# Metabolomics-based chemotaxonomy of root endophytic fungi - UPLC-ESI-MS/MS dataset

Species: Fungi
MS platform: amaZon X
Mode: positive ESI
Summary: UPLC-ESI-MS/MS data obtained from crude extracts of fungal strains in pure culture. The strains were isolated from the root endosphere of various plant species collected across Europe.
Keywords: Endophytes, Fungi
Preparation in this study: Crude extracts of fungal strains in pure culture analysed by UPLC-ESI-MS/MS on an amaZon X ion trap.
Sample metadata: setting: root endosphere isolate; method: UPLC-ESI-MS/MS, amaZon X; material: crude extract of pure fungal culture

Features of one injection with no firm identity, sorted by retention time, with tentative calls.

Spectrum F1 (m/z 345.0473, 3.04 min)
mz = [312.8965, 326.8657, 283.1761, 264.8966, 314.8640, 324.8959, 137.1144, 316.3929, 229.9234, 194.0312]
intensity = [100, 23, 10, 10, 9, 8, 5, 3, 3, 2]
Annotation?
Reads as inorganic or metal-containing ion. (p = 0.65)

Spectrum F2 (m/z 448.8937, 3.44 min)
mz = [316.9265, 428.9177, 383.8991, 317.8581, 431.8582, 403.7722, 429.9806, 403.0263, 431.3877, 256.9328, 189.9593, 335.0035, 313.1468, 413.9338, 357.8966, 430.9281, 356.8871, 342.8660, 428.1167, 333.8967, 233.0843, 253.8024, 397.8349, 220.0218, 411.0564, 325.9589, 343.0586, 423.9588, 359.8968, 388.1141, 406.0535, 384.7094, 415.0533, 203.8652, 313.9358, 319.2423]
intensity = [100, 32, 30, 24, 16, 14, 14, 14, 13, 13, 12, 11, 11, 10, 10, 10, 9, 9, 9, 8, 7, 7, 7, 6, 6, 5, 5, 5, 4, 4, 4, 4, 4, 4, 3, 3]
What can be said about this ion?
Reads as inorganic or metal-containing ion. (p = 0.65)
